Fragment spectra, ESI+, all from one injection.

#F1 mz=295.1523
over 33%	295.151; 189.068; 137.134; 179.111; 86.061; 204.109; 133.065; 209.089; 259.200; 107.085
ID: Tentative composition C14H24NaO5+. This ion alone may not settle the call. Some main peaks are unassigned, so the spectrum may be mixed. It comes off at 4.5 min.

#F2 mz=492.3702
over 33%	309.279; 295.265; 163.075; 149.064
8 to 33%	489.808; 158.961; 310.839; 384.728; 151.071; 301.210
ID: Tentative composition C29H50NO5+. Some main peaks are unassigned, so the spectrum may be mixed. It comes off at 9.1 min.

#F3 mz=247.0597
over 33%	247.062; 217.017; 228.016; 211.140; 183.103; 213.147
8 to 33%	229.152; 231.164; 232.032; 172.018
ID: Tentative composition C13H11O5+. Some main peaks are unassigned, so the spectrum may be mixed. It comes off at 4.3 min.

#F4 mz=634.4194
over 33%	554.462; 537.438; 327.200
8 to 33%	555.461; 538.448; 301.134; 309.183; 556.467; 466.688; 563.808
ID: Precursor loses SO3 to 554.462. It comes off at 7.7 min.

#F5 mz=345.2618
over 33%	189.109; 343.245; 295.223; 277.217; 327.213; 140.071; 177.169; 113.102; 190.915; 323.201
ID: Unknown. It comes off at 5.3 min.

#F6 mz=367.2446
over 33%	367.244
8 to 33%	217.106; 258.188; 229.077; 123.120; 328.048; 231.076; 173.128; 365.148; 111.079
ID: Tentative composition C19H36NaO5+. This ion alone may not settle the call. It comes off at 5.8 min.

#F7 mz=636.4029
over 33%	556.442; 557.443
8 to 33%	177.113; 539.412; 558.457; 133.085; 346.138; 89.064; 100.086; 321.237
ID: Tentative composition C28H62NO12S+. A better scan would help confirm this. It comes off at 6.5 min.

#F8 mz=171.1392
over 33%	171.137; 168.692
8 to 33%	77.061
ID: Tentative composition C10H19O2+. Possibly formed in the source. It comes off at 7.7 min.

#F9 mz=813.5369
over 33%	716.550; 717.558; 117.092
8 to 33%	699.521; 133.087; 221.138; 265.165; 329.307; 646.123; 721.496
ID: By mass alone: 117.092 C6H13O2+. It comes off at 7.3 min.

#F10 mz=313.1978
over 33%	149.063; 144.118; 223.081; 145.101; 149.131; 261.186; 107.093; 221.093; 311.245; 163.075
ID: Not annotated. It comes off at 4.9 min.

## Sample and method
Organism or sample type: Homo sapiens
Instrument: maXis
Sample: material: skin swab, Face; clinical group: healthy; treatment: personal products resumed; method: C18 positive ESI, maXis Q-TOF; time: week 9
Dataset: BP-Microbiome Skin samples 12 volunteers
